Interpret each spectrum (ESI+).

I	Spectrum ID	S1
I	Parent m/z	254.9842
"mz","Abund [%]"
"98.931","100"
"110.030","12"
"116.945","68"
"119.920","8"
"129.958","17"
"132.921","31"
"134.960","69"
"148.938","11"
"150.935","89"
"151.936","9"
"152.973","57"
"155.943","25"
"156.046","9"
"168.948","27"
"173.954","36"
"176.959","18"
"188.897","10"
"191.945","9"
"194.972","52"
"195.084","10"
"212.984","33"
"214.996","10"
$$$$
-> Likely inorganic or metal-containing ion. Confidence 0.80. RT = 1.6 min

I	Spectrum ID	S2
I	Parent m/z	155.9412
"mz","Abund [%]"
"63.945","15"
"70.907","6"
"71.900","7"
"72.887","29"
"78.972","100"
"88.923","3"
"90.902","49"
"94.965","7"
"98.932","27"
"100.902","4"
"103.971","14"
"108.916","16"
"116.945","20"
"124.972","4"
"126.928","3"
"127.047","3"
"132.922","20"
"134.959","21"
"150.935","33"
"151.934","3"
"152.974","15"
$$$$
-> Likely inorganic or metal-containing ion. Confidence 0.80. RT = 1.6 min

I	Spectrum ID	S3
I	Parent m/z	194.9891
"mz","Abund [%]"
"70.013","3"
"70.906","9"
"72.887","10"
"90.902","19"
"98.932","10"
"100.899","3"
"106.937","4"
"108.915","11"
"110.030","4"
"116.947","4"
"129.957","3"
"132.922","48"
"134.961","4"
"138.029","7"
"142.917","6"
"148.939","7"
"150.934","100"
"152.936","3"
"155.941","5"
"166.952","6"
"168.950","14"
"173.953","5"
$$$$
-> Likely inorganic or metal-containing ion. Confidence 0.80. RT = 1.7 min

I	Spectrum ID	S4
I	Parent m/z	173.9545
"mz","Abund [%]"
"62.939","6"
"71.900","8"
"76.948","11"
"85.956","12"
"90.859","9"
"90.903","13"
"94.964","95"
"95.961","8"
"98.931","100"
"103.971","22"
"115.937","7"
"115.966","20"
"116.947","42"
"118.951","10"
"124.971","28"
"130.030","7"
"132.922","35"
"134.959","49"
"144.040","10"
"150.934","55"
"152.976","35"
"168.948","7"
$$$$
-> Likely inorganic or metal-containing ion. Confidence 0.80. RT = 1.7 min

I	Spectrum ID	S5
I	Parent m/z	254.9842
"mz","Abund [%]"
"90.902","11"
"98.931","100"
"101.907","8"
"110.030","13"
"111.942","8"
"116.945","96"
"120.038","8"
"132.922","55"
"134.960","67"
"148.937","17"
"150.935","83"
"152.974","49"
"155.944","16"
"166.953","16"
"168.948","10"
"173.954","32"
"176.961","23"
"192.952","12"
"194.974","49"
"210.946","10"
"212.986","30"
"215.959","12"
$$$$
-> Likely inorganic or metal-containing ion. Confidence 0.80. RT = 1.7 min

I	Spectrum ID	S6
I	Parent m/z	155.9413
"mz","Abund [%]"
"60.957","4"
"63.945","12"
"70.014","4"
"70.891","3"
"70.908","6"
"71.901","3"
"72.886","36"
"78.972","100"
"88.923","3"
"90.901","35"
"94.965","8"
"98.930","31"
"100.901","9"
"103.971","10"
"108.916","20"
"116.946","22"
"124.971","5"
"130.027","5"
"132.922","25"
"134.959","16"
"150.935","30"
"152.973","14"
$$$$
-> Likely inorganic or metal-containing ion. Confidence 0.80. RT = 1.7 min

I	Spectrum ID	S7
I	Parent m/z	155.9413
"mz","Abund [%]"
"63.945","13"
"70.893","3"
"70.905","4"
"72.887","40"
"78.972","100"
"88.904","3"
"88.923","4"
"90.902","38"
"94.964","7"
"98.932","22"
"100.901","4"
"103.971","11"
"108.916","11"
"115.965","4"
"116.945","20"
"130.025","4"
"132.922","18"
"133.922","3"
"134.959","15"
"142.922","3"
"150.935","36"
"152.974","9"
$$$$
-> Likely inorganic or metal-containing ion. Confidence 0.80. RT = 1.7 min

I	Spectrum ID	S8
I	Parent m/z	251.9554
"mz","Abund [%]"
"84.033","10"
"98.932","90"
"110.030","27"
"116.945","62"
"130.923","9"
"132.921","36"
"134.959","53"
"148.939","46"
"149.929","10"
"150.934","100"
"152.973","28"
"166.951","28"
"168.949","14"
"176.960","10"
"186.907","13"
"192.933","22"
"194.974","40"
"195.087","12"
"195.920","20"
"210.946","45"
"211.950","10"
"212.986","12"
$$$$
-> Likely inorganic or metal-containing ion. Confidence 0.80. RT = 1.8 min

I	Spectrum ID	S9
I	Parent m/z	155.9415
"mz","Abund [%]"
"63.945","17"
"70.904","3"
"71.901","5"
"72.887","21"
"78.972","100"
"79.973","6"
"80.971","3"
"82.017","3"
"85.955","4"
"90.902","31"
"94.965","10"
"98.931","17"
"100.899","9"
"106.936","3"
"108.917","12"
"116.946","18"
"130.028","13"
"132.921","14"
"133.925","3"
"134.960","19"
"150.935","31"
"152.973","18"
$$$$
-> Likely inorganic or metal-containing ion. Confidence 0.80. RT = 1.8 min

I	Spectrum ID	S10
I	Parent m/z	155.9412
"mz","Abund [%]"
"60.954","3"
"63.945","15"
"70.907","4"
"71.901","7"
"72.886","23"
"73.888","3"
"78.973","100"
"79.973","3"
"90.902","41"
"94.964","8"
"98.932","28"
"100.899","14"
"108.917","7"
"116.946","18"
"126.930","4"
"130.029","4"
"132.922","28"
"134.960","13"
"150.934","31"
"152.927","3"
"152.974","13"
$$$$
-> Likely inorganic or metal-containing ion. Confidence 0.80. RT = 1.8 min

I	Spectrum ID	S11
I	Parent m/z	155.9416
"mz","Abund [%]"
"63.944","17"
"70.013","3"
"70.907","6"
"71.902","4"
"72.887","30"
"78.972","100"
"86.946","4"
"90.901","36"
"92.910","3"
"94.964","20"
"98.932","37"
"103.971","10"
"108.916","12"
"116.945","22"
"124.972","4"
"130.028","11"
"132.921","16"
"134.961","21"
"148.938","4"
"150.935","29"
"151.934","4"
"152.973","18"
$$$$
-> Likely inorganic or metal-containing ion. Confidence 0.80. RT = 1.9 min

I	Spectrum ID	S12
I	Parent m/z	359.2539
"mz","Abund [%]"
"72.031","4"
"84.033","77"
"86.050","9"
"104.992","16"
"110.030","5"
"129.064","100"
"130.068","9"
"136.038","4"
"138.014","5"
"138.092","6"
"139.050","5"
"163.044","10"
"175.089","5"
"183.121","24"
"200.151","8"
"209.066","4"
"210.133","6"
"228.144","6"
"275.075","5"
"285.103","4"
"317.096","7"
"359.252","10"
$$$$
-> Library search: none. Ranked ion formulas (unconfirmed): C18H35N2O5+ 0.09. RT = 1.9 min

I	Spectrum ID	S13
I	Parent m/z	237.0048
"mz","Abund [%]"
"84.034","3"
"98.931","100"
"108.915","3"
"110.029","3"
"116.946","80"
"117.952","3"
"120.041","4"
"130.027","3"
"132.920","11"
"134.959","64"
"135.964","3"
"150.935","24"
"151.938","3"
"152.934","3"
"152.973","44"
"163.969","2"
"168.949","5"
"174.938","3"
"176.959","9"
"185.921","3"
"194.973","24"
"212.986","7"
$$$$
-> Likely inorganic or metal-containing ion. Confidence 0.80. RT = 2.0 min

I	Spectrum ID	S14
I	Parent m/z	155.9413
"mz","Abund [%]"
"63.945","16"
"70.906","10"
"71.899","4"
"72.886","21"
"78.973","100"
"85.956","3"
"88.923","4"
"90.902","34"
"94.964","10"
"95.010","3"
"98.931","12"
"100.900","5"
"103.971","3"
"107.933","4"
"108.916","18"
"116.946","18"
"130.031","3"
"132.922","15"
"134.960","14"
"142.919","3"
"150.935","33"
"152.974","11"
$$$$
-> Likely inorganic or metal-containing ion. Confidence 0.80. RT = 2.0 min

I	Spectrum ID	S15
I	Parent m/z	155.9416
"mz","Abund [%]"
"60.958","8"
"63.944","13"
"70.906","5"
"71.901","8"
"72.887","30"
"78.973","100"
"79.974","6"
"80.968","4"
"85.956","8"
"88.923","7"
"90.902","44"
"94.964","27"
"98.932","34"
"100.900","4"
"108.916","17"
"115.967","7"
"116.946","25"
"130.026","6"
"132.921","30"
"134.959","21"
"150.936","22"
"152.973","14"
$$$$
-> Likely inorganic or metal-containing ion. Confidence 0.80. RT = 2.0 min

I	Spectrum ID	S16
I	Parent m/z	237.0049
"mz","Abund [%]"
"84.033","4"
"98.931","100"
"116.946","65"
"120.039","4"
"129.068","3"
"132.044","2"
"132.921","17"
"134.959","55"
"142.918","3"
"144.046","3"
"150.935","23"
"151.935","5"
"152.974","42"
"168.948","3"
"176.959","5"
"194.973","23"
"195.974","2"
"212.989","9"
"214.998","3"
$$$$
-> Likely inorganic or metal-containing ion. Confidence 0.80. RT = 2.0 min

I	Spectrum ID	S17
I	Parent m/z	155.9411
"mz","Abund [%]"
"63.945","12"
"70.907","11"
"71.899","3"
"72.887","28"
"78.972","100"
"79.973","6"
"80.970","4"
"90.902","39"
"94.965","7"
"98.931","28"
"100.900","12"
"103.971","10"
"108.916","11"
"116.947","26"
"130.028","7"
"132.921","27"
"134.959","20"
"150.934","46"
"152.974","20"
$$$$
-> Likely inorganic or metal-containing ion. Confidence 0.80. RT = 2.0 min

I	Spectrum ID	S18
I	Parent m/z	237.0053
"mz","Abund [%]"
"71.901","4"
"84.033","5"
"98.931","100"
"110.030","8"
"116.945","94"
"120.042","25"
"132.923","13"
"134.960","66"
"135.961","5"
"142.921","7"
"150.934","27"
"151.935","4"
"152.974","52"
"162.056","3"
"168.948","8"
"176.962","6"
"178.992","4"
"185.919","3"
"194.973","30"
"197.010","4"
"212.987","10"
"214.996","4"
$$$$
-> Likely inorganic or metal-containing ion. Confidence 0.80. RT = 2.0 min

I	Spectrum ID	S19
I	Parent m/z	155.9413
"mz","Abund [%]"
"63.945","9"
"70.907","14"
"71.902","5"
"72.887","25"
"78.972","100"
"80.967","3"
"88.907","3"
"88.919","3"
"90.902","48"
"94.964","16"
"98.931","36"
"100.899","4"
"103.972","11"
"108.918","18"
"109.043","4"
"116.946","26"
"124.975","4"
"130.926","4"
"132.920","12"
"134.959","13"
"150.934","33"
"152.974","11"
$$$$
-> Likely inorganic or metal-containing ion. Confidence 0.80. RT = 2.0 min

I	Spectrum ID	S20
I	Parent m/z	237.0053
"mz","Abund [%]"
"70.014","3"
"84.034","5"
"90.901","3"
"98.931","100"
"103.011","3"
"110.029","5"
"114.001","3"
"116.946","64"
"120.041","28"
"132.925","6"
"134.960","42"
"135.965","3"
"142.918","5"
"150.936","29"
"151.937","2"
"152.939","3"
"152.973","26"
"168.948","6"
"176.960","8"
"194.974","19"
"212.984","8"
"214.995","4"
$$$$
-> Likely inorganic or metal-containing ion. Confidence 0.80. RT = 2.1 min

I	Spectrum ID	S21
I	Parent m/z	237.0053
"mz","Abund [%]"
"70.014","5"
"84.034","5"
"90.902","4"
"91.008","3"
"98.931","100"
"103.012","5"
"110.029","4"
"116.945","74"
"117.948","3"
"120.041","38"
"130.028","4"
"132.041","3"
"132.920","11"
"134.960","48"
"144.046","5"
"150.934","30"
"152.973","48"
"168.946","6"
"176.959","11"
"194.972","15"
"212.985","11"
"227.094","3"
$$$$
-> Likely inorganic or metal-containing ion. Confidence 0.80. RT = 2.1 min

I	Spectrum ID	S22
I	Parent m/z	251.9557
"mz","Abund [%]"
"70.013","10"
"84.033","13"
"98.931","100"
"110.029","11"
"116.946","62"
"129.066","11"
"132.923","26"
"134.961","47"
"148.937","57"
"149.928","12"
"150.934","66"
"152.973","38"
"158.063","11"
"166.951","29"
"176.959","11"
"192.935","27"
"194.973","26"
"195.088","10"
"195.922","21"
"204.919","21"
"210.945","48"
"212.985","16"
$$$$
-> Likely inorganic or metal-containing ion. Confidence 0.80. RT = 2.1 min

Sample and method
Acquired on: impact HD
Sample: extract: methanol; setting: growth temperature 28 C; run type: medium control; medium: DSMZ medium 830
Study: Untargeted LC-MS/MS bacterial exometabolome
Tags: Natural products
